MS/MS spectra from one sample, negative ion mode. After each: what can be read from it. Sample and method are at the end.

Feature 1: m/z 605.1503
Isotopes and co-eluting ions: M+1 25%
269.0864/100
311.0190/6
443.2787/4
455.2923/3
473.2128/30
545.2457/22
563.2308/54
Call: Best ion formula, uncertain: C28H29O15-. This scan alone may not settle the call. Much of the strong signal is not assigned to this ion. Elutes at 48.0 min. Energy setting: 35.

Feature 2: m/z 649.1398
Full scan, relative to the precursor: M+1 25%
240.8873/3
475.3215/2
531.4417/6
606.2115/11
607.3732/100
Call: Best ion formula, uncertain: C29H29O17-. Another ion of the same compound would help confirm this. Much of the strong signal is not assigned to this ion. Elutes at 48.0 min. Energy setting: 35.

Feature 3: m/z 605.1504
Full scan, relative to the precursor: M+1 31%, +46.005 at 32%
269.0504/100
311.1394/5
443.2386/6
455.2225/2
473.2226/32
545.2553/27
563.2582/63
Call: Best ion formula, uncertain: C28H29O15-. This scan alone may not settle the call. Much of the strong signal is not assigned to this ion. Elutes at 48.0 min. Energy setting: 35.

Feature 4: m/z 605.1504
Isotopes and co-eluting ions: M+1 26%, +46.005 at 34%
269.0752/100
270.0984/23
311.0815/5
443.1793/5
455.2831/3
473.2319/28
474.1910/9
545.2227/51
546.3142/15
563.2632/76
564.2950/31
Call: Best ion formula, uncertain: C28H29O15-. This scan alone may not settle the call. Much of the strong signal is not assigned to this ion. Elutes at 48.1 min. Energy setting: 35.

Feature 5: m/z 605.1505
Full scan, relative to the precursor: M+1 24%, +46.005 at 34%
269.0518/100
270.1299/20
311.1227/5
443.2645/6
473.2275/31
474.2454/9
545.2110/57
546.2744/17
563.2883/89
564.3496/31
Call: Best ion formula, uncertain: C28H29O15-. This scan alone may not settle the call. Much of the strong signal is not assigned to this ion. Elutes at 48.2 min. Energy setting: 35.

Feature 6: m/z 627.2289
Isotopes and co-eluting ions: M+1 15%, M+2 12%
399.2099/9
417.2056/100 C27H29O4-
545.4349/6
585.0327/3
609.3923/6
Call: Best ion formula, uncertain: C29H39O15-. This scan alone may not settle the call. Elutes at 48.2 min. Energy setting: 35.

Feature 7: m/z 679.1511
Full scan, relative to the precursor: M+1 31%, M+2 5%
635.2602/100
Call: Best ion formula, uncertain: C30H31O18-. Much of the strong signal is not assigned to this ion. Elutes at 48.3 min. Energy setting: 35.

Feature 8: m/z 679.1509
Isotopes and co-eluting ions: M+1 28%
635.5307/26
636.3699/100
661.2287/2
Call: Best ion formula, uncertain: C30H31O18-. This scan alone may not settle the call. Much of the strong signal is not assigned to this ion. Elutes at 48.4 min. Energy setting: 35.

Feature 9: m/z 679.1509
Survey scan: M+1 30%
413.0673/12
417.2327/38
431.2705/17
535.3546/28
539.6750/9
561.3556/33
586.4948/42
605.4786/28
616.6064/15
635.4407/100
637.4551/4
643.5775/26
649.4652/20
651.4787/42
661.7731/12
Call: Best ion formula, uncertain: C30H31O18-. This scan alone may not settle the call. Much of the strong signal is not assigned to this ion. Elutes at 48.4 min. Energy setting: 35.

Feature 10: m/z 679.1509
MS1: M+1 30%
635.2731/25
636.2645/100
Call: Best ion formula, uncertain: C30H31O18-. Much of the strong signal is not assigned to this ion. Elutes at 48.4 min. Energy setting: 35.

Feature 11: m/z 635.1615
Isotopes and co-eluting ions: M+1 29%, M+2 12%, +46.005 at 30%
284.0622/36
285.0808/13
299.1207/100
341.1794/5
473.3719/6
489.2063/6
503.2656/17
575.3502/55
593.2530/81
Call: Best ion formula, uncertain: C29H31O16-. This scan alone may not settle the call. Much of the strong signal is not assigned to this ion. Elutes at 48.4 min. Energy setting: 35.

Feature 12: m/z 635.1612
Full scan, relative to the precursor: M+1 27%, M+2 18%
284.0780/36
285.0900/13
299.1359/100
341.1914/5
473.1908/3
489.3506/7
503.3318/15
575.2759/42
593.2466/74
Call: Best ion formula, uncertain: C29H31O16-. This scan alone may not settle the call. Much of the strong signal is not assigned to this ion. Elutes at 48.4 min. Energy setting: 35.

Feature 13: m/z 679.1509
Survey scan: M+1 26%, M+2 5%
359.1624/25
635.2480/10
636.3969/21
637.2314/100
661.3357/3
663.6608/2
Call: Best ion formula, uncertain: C30H31O18-. This scan alone may not settle the call. Much of the strong signal is not assigned to this ion. Elutes at 48.4 min. Energy setting: 35.

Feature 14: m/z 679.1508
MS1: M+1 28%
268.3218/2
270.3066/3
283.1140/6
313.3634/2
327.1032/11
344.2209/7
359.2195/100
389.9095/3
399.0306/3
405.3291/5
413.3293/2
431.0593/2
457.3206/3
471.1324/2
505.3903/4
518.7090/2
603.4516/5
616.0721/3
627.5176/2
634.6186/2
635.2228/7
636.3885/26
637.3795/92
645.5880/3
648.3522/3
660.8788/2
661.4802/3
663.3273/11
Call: Best ion formula, uncertain: C30H31O18-. This scan alone may not settle the call. Much of the strong signal is not assigned to this ion. Elutes at 48.5 min. Energy setting: 35.

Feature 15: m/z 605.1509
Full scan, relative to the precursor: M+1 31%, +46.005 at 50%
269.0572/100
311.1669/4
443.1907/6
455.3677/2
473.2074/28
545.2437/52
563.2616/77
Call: Best ion formula, uncertain: C28H29O15-. This scan alone may not settle the call. Much of the strong signal is not assigned to this ion. Elutes at 48.6 min. Energy setting: 35.

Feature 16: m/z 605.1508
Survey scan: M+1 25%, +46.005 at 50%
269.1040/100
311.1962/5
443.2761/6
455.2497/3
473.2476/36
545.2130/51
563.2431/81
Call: Best ion formula, uncertain: C28H29O15-. This scan alone may not settle the call. Much of the strong signal is not assigned to this ion. Elutes at 48.6 min. Energy setting: 35.

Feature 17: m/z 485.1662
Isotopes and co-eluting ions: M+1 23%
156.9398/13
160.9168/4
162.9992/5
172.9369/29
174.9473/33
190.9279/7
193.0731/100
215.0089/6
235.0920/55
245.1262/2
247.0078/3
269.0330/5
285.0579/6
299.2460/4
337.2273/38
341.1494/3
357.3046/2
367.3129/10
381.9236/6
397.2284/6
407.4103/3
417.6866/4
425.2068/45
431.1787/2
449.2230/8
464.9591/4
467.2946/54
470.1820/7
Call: Best ion formula, uncertain: C22H29O12-. Much of the strong signal is not assigned to this ion. Elutes at 48.6 min. Energy setting: 35.

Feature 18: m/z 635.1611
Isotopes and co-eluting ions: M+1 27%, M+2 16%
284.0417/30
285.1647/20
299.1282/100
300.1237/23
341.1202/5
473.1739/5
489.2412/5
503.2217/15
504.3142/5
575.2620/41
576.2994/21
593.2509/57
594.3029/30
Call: Best ion formula, uncertain: C29H31O16-. This scan alone may not settle the call. Much of the strong signal is not assigned to this ion. Elutes at 48.6 min. Energy setting: 35.

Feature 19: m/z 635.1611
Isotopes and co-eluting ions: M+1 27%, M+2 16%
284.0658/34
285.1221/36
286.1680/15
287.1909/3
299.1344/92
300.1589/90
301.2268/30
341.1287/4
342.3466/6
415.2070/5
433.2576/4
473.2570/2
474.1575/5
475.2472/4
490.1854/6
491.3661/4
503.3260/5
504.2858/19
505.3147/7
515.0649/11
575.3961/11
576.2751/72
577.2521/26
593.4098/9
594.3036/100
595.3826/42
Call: Best ion formula, uncertain: C29H31O16-. This scan alone may not settle the call. Much of the strong signal is not assigned to this ion. Elutes at 48.6 min. Energy setting: 35.

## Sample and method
Listed for the study as a whole: Petroselinum crispum, blank sample
Instrument: LTQ-FT (Thermo Fisher Scientific)
Sample: organism: Petroselinum crispum; tissue: root; treatment: cultivation shelf grown, 15N labeled
Study: LC-MS analysis of parsley
